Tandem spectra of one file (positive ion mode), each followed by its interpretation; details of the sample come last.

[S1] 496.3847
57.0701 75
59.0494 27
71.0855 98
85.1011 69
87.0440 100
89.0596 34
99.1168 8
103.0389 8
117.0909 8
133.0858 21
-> Best ion formula, uncertain: C25H54NO8+. Confidence 0.66. RT = 7.6 min.
Assigned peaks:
117.0909: C6H13O2+
103.0389: C4H7O3+
99.1168: C7H15+
89.0596: C4H9O2+
87.0440: C4H7O2+
85.1011: C6H13+
71.0855: C5H11+
59.0494: C3H7O+
57.0701: C4H9+

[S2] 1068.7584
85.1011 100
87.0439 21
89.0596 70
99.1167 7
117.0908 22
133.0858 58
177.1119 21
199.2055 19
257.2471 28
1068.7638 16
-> Tentatively CCCCCCCCCCCCCCOCCOCCOCCOCCOCCOCCOCCOCCOCCOCCOCCOCCOCCOCCOCCOCCOCCOCCOCCO or a related isomer (C52H106O20, [M+NH4]+). Confidence 0.51. RT = 7.6 min.
Assigned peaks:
1068.7638: precursor
257.2471: C16H33O2+
199.2055: C13H27O+
177.1119: C8H17O4+
117.0908: C6H13O2+
99.1167: C7H15+
89.0596: C4H9O2+
87.0439: C4H7O2+
85.1011: C6H13+
Structure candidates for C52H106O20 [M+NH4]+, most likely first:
CCCCCCCCCCCCCCOCCOCCOCCOCCOCCOCCOCCOCCOCCOCCOCCOCCOCCOCCOCCOCCOCCOCCOCCO 0.34
none of these 0.66

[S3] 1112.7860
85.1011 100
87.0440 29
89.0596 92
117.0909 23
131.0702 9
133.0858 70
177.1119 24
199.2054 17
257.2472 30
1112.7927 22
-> Tentatively CCCCCCCCCCCCCCOCCOCCOCCOCCOCCOCCOCCOCCOCCOCCOCCOCCOCCOCCOCCOCCOCCOCCOCCOCCO or a related isomer (C54H110O21, [M+NH4]+). Likely class: Organooxygen compounds. Confidence 0.65. RT = 7.6 min.
Assigned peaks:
1112.7927: precursor
257.2472: C16H33O2+
199.2054: C13H27O+
177.1119: C8H17O4+
131.0702: C6H11O3+
117.0909: C6H13O2+
89.0596: C4H9O2+
87.0440: C4H7O2+
85.1011: C6H13+
Structure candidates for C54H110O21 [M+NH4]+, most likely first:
CCCCCCCCCCCCCCOCCOCCOCCOCCOCCOCCOCCOCCOCCOCCOCCOCCOCCOCCOCCOCCOCCOCCOCCOCCO 0.65
none of these 0.35

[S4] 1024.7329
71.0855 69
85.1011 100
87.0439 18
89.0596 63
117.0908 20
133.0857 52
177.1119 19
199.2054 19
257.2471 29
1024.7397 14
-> C50H106NO19+; most likely C50H102O19 as [M+NH4]+. No structure assigned. This scan alone may not settle the call. Confidence 0.74. RT = 7.6 min.
Assigned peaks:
1024.7397: precursor
257.2471: C16H33O2+
199.2054: C13H27O+
177.1119: C8H17O4+
117.0908: C6H13O2+
89.0596: C4H9O2+
87.0439: C4H7O2+
85.1011: C6H13+
71.0855: C5H11+
Structure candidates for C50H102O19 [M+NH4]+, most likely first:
CCCCCCCCCCCCCCOCCOCCOCCOCCOCCOCCOCCOCCOCCOCCOCCOCCOCCOCCOCCOCCOCCOCCO 0.24
none of these 0.76

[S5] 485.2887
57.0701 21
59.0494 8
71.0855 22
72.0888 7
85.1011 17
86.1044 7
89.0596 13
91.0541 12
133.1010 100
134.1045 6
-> [M+H]+ of C29H40O6, probably CCCc1ccc(C2OC(C(O)CO)C3OC(c4ccc(CCC)cc4)OC(CCC)C3O2)cc1. Confidence 0.83. RT = 7.6 min.
Assigned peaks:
91.0541: C7H7+ benzyl/tropylium
85.1011: C6H13+
71.0855: C5H11+
59.0494: C3H7O+
57.0701: C4H9+
Structure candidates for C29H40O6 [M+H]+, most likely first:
CCCc1ccc(C2OC(C(O)CO)C3OC(c4ccc(CCC)cc4)OC(CCC)C3O2)cc1 0.83
none of these 0.17

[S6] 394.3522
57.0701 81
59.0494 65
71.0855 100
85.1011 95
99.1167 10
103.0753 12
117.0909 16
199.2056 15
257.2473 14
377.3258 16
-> Best ion formula, uncertain: C21H48NO5+. Confidence 0.87. RT = 7.7 min.
Assigned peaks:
377.3258: C21H45O5+
199.2056: C13H27O+
117.0909: C6H13O2+
103.0753: C5H11O2+
99.1167: C7H15+
85.1011: C6H13+
71.0855: C5H11+
59.0494: C3H7O+
57.0701: C4H9+
Structure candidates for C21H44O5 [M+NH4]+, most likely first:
2-[2-[2-(2-tridecoxyethoxy)ethoxy]ethoxy]ethanol, CCCCCCCCCCCCCOCCOCCOCCOCCO 0.29
none of these 0.71

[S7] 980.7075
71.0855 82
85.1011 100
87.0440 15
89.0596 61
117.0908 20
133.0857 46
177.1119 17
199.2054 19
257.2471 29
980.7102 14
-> C48H102NO18+; most likely C48H98O18 as [M+NH4]+. No structure assigned. Confidence 0.77. RT = 7.7 min.
Assigned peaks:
980.7102: precursor
257.2471: C16H33O2+
199.2054: C13H27O+
177.1119: C8H17O4+
117.0908: C6H13O2+
89.0596: C4H9O2+
87.0440: C4H7O2+
85.1011: C6H13+
71.0855: C5H11+
Structure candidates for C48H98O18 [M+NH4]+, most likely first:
CCCCCCCCCCOCC(C)OCC(C)OCC(C)OCC(C)OCCOCCOCCOCCOCCOCCOCCOCCOCCOCCOCCOCCOCCO (in silico) 0.12
none of these 0.88

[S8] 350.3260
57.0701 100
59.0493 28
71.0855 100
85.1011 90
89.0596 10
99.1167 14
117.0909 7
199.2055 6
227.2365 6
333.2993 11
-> C19H44NO4+; most likely C19H40O4 as [M+NH4]+. No structure assigned. Likely class: Organooxygen compounds. Confidence 0.93. RT = 7.7 min.
Assigned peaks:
333.2993: C19H41O4+
117.0909: C6H13O2+
99.1167: C7H15+
85.1011: C6H13+
71.0855: C5H11+
59.0493: C3H7O+
57.0701: C4H9+
Structure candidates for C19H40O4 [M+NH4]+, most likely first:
1-[1-(1-decoxypropan-2-yloxy)propan-2-yloxy]propan-2-ol, CCCCCCCCCCOCC(C)OCC(C)OCC(C)O 0.30
none of these 0.70

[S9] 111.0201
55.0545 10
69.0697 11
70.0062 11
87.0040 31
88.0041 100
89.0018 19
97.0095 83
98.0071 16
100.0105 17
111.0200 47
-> No confident formula. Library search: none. RT = 7.7 min

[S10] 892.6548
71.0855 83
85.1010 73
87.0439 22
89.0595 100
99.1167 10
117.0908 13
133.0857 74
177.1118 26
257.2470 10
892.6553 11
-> C44H94NO16+; most likely C44H90O16 as [M+NH4]+. No structure assigned. Likely class: Organooxygen compounds. Confidence 0.87. RT = 7.8 min.
Assigned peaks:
892.6553: precursor
257.2470: C16H33O2+
177.1118: C8H17O4+
117.0908: C6H13O2+
99.1167: C7H15+
89.0595: C4H9O2+
87.0439: C4H7O2+
85.1010: C6H13+
71.0855: C5H11+
Structure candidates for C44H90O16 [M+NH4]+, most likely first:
CCCCCCCCCCOCC(C)OCC(C)OCC(C)OCC(C)OCCOCCOCCOCCOCCOCCOCCOCCOCCOCCOCCO (in silico) 0.21
none of these 0.79

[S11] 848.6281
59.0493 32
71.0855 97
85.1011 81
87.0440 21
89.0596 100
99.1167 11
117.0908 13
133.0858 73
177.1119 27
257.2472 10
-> Best ion formula, uncertain: C42H90NO15+. Confidence 0.69. RT = 7.8 min.
Assigned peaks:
257.2472: C16H33O2+
177.1119: C8H17O4+
117.0908: C6H13O2+
99.1167: C7H15+
89.0596: C4H9O2+
87.0440: C4H7O2+
85.1011: C6H13+
71.0855: C5H11+
59.0493: C3H7O+
Structure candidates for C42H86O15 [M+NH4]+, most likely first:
CCCCCCCCCCOCC(C)OCC(C)OCC(C)OCC(C)OCCOCCOCCOCCOCCOCCOCCOCCOCCOCCO (in silico) 0.21
none of these 0.79

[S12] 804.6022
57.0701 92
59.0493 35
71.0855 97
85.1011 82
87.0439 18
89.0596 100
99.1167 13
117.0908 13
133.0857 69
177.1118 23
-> Tentatively CCCCCCCCCCCCCCOCCOCCOCCOCCOCCOCCOCCOCCOCCOCCOCCOCCOCCO or a related isomer (C40H82O14, [M+NH4]+). Likely class: Organooxygen compounds. Confidence 0.50. RT = 7.8 min.
Assigned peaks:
177.1118: C8H17O4+
117.0908: C6H13O2+
99.1167: C7H15+
89.0596: C4H9O2+
87.0439: C4H7O2+
85.1011: C6H13+
71.0855: C5H11+
59.0493: C3H7O+
57.0701: C4H9+
Structure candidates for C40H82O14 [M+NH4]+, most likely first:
CCCCCCCCCCCCCCOCCOCCOCCOCCOCCOCCOCCOCCOCCOCCOCCOCCOCCO 0.50
none of these 0.50

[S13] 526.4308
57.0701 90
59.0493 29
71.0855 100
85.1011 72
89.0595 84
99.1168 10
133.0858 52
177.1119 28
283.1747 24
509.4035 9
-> Tentatively CCCCCCCCCCCCCOCCOCCOCCOCCOCCOCCOCCO or a related isomer (C27H56O8, [M+NH4]+). Likely class: Organooxygen compounds. Confidence 0.65. RT = 7.8 min.
Assigned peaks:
509.4035: C27H57O8+
283.1747: C12H27O7+
99.1168: C7H15+
85.1011: C6H13+
71.0855: C5H11+
59.0493: C3H7O+
57.0701: C4H9+
Structure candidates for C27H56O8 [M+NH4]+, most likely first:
CCCCCCCCCCCCCOCCOCCOCCOCCOCCOCCOCCO 0.65
CC(C)CCCCCCCCCCOCCOCCOCCOCCOCCOCCOCCO 0.04
none of these 0.31

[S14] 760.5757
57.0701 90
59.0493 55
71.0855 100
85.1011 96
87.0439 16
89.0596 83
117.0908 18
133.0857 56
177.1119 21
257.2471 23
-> C38H82NO13+; most likely C38H78O13 as [M+NH4]+. No structure assigned. Confidence 0.78. RT = 7.8 min.
Assigned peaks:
257.2471: C16H33O2+
177.1119: C8H17O4+
117.0908: C6H13O2+
89.0596: C4H9O2+
87.0439: C4H7O2+
85.1011: C6H13+
71.0855: C5H11+
59.0493: C3H7O+
57.0701: C4H9+
Structure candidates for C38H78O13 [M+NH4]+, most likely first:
CCCCCCCCCCOCC(C)OCC(C)OCC(C)OCC(C)OCCOCCOCCOCCOCCOCCOCCOCCO (in silico) 0.21
none of these 0.79

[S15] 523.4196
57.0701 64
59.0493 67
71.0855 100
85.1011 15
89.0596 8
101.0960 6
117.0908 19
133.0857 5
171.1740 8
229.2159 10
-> Best ion formula, uncertain: C28H59O8+. Likely class: Organooxygen compounds. Confidence 0.73. RT = 7.8 min.
Assigned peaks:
229.2159: C14H29O2+
171.1740: C11H23O+
117.0908: C6H13O2+
101.0960: C6H13O+
85.1011: C6H13+
71.0855: C5H11+
59.0493: C3H7O+
57.0701: C4H9+

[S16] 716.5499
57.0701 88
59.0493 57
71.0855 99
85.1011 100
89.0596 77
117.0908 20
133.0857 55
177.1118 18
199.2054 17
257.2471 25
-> C36H78NO12+; most likely C36H74O12 as [M+NH4]+. No structure assigned. Likely class: Organooxygen compounds. Confidence 0.85. RT = 7.9 min.
Assigned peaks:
257.2471: C16H33O2+
199.2054: C13H27O+
177.1118: C8H17O4+
117.0908: C6H13O2+
89.0596: C4H9O2+
85.1011: C6H13+
71.0855: C5H11+
59.0493: C3H7O+
57.0701: C4H9+
Structure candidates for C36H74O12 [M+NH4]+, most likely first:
CCCCCCCCCCOCC(C)OCC(C)OCC(C)OCC(C)OCCOCCOCCOCCOCCOCCOCCO (in silico) 0.16
none of these 0.84

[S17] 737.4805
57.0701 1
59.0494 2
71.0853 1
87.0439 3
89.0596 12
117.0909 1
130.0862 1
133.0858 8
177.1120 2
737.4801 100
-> C36H74KO12+; most likely C36H74O12 as [M+K]+. No structure assigned. Another ion of the same compound would help confirm this. Confidence 0.75. RT = 7.9 min.
Assigned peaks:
737.4801: precursor
177.1120: C8H17O4+
117.0909: C6H13O2+
89.0596: C4H9O2+
87.0439: C4H7O2+
71.0853: C5H11+
59.0494: C3H7O+
57.0701: C4H9+

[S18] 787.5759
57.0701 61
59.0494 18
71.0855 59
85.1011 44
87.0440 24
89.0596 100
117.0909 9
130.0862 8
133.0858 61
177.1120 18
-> Tentatively CCCCCCCCCCCCCCOCCOCCOCCOCCOCCOCCOCCOCCOCCOCCOCCOCCOCCO or a related isomer (C40H82O14, [M+H]+). Confidence 0.52. RT = 7.9 min.
Assigned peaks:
177.1120: C8H17O4+
117.0909: C6H13O2+
89.0596: C4H9O2+
87.0440: C4H7O2+
85.1011: C6H13+
71.0855: C5H11+
59.0494: C3H7O+
57.0701: C4H9+
Structure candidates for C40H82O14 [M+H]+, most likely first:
CCCCCCCCCCCCCCOCCOCCOCCOCCOCCOCCOCCOCCOCCOCCOCCOCCOCCO 0.41
none of these 0.59

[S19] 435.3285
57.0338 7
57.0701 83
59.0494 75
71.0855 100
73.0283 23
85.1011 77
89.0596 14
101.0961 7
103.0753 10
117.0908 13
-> Fragments with one fitting formula: 117.0908 C6H13O2+, 103.0753 C5H11O2+, 101.0961 C6H13O+, 89.0596 C4H9O2+, 85.1011 C6H13+, 73.0283 C3H5O2+, 71.0855 C5H11+, 59.0494 C3H7O+, 57.0701 C4H9+, 57.0338 C3H5O+. Formula candidates: C27H47O2S+ (94% of fragment height). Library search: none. RT = 7.9 min

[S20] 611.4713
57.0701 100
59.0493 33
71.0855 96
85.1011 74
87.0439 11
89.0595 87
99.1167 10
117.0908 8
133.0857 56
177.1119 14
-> C32H67O10+; most likely C32H66O10 as [M+H]+. No structure assigned. Likely class: Organooxygen compounds. Confidence 0.98. RT = 7.9 min.
Assigned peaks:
177.1119: C8H17O4+
117.0908: C6H13O2+
99.1167: C7H15+
89.0595: C4H9O2+
87.0439: C4H7O2+
85.1011: C6H13+
71.0855: C5H11+
59.0493: C3H7O+
57.0701: C4H9+
Structure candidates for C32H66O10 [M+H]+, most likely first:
CCCCCCCCCCCCOCC(C)OCC(C)OCCOCCOCCOCCOCCOCCOCCO 0.20
CCCCCCCCCCCCCCOCCOCCOCCOCCOCCOCCOCCOCCOCCO 0.04
CCCCCCCCCCOCC(C)OCC(C)OCC(C)OCC(C)OCCOCCOCCOCCOCCO (in silico) 0.03
none of these 0.73

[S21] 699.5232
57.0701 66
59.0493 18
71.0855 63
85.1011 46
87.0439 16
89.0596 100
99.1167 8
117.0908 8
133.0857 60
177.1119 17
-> Tentatively CCCCCCCCCCCCCCOCCOCCOCCOCCOCCOCCOCCOCCOCCOCCOCCO or a related isomer (C36H74O12, [M+H]+). Likely class: Organooxygen compounds. Confidence 0.53. RT = 7.9 min.
Assigned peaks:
177.1119: C8H17O4+
117.0908: C6H13O2+
99.1167: C7H15+
89.0596: C4H9O2+
87.0439: C4H7O2+
85.1011: C6H13+
71.0855: C5H11+
59.0493: C3H7O+
57.0701: C4H9+
Structure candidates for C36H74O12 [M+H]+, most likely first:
CCCCCCCCCCCCCCOCCOCCOCCOCCOCCOCCOCCOCCOCCOCCOCCO 0.53
CCCCCCCCCCCCOCCCCOCCOCCOCCOCCOCCOCCOCCOCCOCCOCCO 0.04
none of these 0.43

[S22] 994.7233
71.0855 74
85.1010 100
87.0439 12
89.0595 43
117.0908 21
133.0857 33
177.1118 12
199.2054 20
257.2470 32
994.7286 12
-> Fragments with one fitting formula: 117.0908 C6H13O2+, 89.0595 C4H9O2+, 87.0439 C4H7O2+, 85.1010 C6H13+, 71.0855 C5H11+. No confident formula. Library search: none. RT = 7.9 min

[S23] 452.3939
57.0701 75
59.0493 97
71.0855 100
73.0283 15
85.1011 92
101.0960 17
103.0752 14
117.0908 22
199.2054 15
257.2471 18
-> Tentatively CCCCCCCCCCCCCCOCCOCCOCCOCCOCCO or a related isomer (C24H50O6, [M+NH4]+). Likely class: Organooxygen compounds. Confidence 0.51. RT = 8.0 min.
Assigned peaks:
199.2054: C13H27O+
117.0908: C6H13O2+
103.0752: C5H11O2+
101.0960: C6H13O+
85.1011: C6H13+
73.0283: C3H5O2+
71.0855: C5H11+
59.0493: C3H7O+
57.0701: C4H9+
Structure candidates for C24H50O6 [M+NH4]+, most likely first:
CCCCCCCCCCCCCCOCCOCCOCCOCCOCCO 0.35
none of these 0.65

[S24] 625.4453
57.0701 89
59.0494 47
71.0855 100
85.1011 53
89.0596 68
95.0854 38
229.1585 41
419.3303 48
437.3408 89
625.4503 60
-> Fragments with one fitting formula: 95.0854 C7H11+, 89.0596 C4H9O2+, 85.1011 C6H13+, 71.0855 C5H11+, 59.0494 C3H7O+, 57.0701 C4H9+. No confident formula. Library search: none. RT = 8.0 min

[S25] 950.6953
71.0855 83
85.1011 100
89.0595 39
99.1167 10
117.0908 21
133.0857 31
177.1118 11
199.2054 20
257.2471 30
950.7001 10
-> Best ion formula, uncertain: C47H100NO17+. This scan alone may not settle the call. Confidence 0.68. RT = 8.0 min.
Assigned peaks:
950.7001: precursor
257.2471: C16H33O2+
199.2054: C13H27O+
177.1118: C8H17O4+
117.0908: C6H13O2+
99.1167: C7H15+
89.0595: C4H9O2+
85.1011: C6H13+
71.0855: C5H11+

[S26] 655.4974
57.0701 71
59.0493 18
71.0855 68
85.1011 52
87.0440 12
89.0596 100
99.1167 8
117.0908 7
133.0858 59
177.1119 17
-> Tentatively CCCCCCCCCCCCCCOCCOCCOCCOCCOCCOCCOCCOCCOCCOCCO or a related isomer (C34H70O11, [M+H]+). Likely class: Organooxygen compounds. Confidence 0.67. RT = 8.0 min.
Assigned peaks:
177.1119: C8H17O4+
117.0908: C6H13O2+
99.1167: C7H15+
89.0596: C4H9O2+
87.0440: C4H7O2+
85.1011: C6H13+
71.0855: C5H11+
59.0493: C3H7O+
57.0701: C4H9+
Structure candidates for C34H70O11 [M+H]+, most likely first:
CCCCCCCCCCCCCCOCCOCCOCCOCCOCCOCCOCCOCCOCCOCCO 0.67
none of these 0.33

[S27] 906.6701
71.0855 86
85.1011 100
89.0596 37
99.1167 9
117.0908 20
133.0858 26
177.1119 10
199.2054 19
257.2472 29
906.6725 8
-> C45H96NO16+; most likely C45H92O16 as [M+NH4]+. No structure assigned. Likely class: Organooxygen compounds. Confidence 0.87. RT = 8.0 min.
Assigned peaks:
906.6725: precursor
257.2472: C16H33O2+
199.2054: C13H27O+
177.1119: C8H17O4+
117.0908: C6H13O2+
99.1167: C7H15+
89.0596: C4H9O2+
85.1011: C6H13+
71.0855: C5H11+
Structure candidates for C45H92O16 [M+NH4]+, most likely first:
CCCCCCCCCCOCC(C)OCC(C)OCC(C)OCC(C)OCC(C)OCCOCCOCCOCCOCCOCCOCCOCCOCCOCCO (in silico) 0.22
none of these 0.78

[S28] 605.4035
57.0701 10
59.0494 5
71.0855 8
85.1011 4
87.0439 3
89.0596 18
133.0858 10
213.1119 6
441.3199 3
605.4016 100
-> Best ion formula, uncertain: C35H57O8+. This spectrum alone may not be enough to confirm it. Confidence 0.60. RT = 8.0 min.
Assigned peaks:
605.4016: precursor
441.3199: C25H45O6+
213.1119: C11H17O4+
87.0439: C4H7O2+
85.1011: C6H13+
71.0855: C5H11+
59.0494: C3H7O+
57.0701: C4H9+

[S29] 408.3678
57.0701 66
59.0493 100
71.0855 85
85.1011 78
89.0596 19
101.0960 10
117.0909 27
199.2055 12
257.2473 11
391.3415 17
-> Tentatively 2-[2-[2-(2-tetradecoxyethoxy)ethoxy]ethoxy]ethanol, CCCCCCCCCCCCCCOCCOCCOCCOCCO or a related isomer (C22H46O5, [M+NH4]+). Likely class: Organooxygen compounds. Confidence 0.51. RT = 8.0 min.
Assigned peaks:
391.3415: C22H47O5+
199.2055: C13H27O+
117.0909: C6H13O2+
101.0960: C6H13O+
85.1011: C6H13+
71.0855: C5H11+
59.0493: C3H7O+
57.0701: C4H9+
Structure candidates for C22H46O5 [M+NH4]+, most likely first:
2-[2-[2-(2-tetradecoxyethoxy)ethoxy]ethoxy]ethanol, CCCCCCCCCCCCCCOCCOCCOCCOCCO 0.38
1-[2-[2-[2-(2-methoxyethoxy)ethoxy]ethoxy]ethoxy]tridecane, CCCCCCCCCCCCCOCCOCCOCCOCCOC 0.04
none of these 0.58

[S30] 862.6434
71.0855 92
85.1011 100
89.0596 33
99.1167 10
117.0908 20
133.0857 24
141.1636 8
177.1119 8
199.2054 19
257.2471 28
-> Best ion formula, uncertain: C43H92NO15+. Confidence 0.72. RT = 8.0 min.
Assigned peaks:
257.2471: C16H33O2+
199.2054: C13H27O+
177.1119: C8H17O4+
141.1636: C10H21+
117.0908: C6H13O2+
99.1167: C7H15+
89.0596: C4H9O2+
85.1011: C6H13+
71.0855: C5H11+
Structure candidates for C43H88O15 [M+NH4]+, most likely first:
CCCCCCCCCCOCC(C)OCC(C)OCC(C)OCC(C)OCC(C)OCCOCCOCCOCCOCCOCCOCCOCCOCCO (in silico) 0.22
none of these 0.78

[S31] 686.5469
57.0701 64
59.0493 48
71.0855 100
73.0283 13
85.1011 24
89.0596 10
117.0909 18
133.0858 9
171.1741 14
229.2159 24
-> Formula candidates: C39H77NO6P+ (98% of fragment height). Under C39H77NO6P+: main product ions: 229.2159 C14H29O2+, 171.1741 C11H23O+, 117.0909 C6H13O2+, 85.1011 C6H13+, 73.0283 C3H5O2+, 71.0855 C5H11+, 59.0493 C3H7O+, 57.0701 C4H9+. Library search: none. RT = 8.0 min

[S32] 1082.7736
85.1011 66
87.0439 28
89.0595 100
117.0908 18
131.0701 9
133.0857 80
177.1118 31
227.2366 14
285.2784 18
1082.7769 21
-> C53H112NO20+; most likely C53H108O20 as [M+NH4]+. No structure assigned. Confidence 0.70. RT = 8.0 min.
Assigned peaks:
1082.7769: precursor
285.2784: C18H37O2+
227.2366: C15H31O+
177.1118: C8H17O4+
131.0701: C6H11O3+
117.0908: C6H13O2+
89.0595: C4H9O2+
87.0439: C4H7O2+
85.1011: C6H13+
Structure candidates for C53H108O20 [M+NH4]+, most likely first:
CCCCCCCCCCCCCCCOCCOCCOCCOCCOCCOCCOCCOCCOCCOCCOCCOCCOCCOCCOCCOCCOCCOCCOCCO 0.23
CCCCCCCCCCCCCOCC(C)OCC(C)OCCOCCOCCOCCOCCOCCOCCOCCOCCOCCOCCOCCOCCOCCOCCOCCOCCO (in silico) 0.03
CCCCCCCCCCCCOCCOCCOCCOCCOCCOCCOCCOCCOCCOCCOCCOCCOCCOCCOCCOCCOCCOCCOCCOC(C)C (in silico) 0.03
none of these 0.71

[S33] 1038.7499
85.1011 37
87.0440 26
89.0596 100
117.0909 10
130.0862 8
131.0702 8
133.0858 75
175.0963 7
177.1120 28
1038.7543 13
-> Best ion formula, uncertain: C51H108NO19+. Confidence 0.58. RT = 8.1 min.
Assigned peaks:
1038.7543: precursor
177.1120: C8H17O4+
175.0963: C8H15O4+
131.0702: C6H11O3+
117.0909: C6H13O2+
89.0596: C4H9O2+
87.0440: C4H7O2+
85.1011: C6H13+
Structure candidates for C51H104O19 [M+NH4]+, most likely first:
CCCCCCCCCCCCCCCOCCOCCOCCOCCOCCOCCOCCOCCOCCOCCOCCOCCOCCOCCOCCOCCOCCOCCO 0.19
CCCCCCCCCCCCCOCC(C)OCC(C)OCCOCCOCCOCCOCCOCCOCCOCCOCCOCCOCCOCCOCCOCCOCCOCCO (in silico) 0.03
CCCCCCCCCCCCCOCCOCCOCCOCCOCCOCCOCCOCCOCCOCCOCCOCCOCCOCCOCCOCCOCCOCCOCC (in silico) 0.03
none of these 0.75

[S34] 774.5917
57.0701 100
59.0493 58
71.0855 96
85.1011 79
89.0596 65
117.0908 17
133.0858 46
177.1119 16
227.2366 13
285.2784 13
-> C39H84NO13+; most likely C39H80O13 as [M+NH4]+. No structure assigned. Confidence 0.78. RT = 8.2 min.
Assigned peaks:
285.2784: C18H37O2+
227.2366: C15H31O+
177.1119: C8H17O4+
117.0908: C6H13O2+
89.0596: C4H9O2+
85.1011: C6H13+
71.0855: C5H11+
59.0493: C3H7O+
57.0701: C4H9+
Structure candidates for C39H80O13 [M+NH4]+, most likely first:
CCCCCCCCCCCCCCCOCCOCCOCCOCCOCCOCCOCCOCCOCCOCCOCCOCCO 0.08
CCCCCCCCCCCCCOCC(C)OCC(C)OCCOCCOCCOCCOCCOCCOCCOCCOCCOCCO (in silico) 0.03
CCCCCCCCCCCCOCC(C)OCC(C)OCC(C)OCCOCCOCCOCCOCCOCCOCCOCCOCCO (in silico) 0.03
none of these 0.86

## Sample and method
Source given for the study: built environment
Acquired on: Q Exactive
Material: metal surface swab
Surface location: water_fountain
Method: C18 positive ESI Q Exactive Plus
Setting: office building
Extract: 50% ethanol
Data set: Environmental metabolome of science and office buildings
Keywords: built environment
Accession: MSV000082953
